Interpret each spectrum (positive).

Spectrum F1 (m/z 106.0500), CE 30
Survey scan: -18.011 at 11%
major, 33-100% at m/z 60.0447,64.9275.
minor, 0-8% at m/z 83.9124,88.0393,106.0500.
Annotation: Composition C3H8NO3+; not identified further. This scan alone may not settle the call. (p = 0.97). Eluted at 101 s.
Candidates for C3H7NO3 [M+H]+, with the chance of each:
  SERINE, NC(CO)C(=O)O, p=0.14
  2,2-dihydroxy-N-methylacetamide, CNC(=O)C(O)O, p=0.06
  1-amino-1,3-dihydroxypropan-2-one, NC(O)C(=O)CO, p=0.05
  Isoserine, NCC(O)C(=O)O, p=0.05
  not listed, p=0.70
Peaks:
  106.0500 C3H8NO3+ precursor
  88.0393 C3H6NO2+
  60.0447 C2H6NO+

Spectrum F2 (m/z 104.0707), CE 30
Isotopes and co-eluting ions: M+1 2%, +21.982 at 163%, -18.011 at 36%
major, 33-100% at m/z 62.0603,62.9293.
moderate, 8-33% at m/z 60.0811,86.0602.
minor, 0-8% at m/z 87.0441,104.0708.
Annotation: Composition C4H10NO2+; not identified further. Eluted at 101 s.

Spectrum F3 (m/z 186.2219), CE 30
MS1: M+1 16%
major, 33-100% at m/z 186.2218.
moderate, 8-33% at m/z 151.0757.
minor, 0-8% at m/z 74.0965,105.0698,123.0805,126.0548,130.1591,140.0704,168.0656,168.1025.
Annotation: Composition C12H28N+; not identified further. Eluted at 102 s.

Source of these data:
Source: Arabidopsis thaliana
MS platform: Thermo Q Exactive HF hybrid Orbitrap
Sample: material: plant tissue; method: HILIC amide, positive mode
Dataset: Arabidopsis Nit1 knockout metabolomics
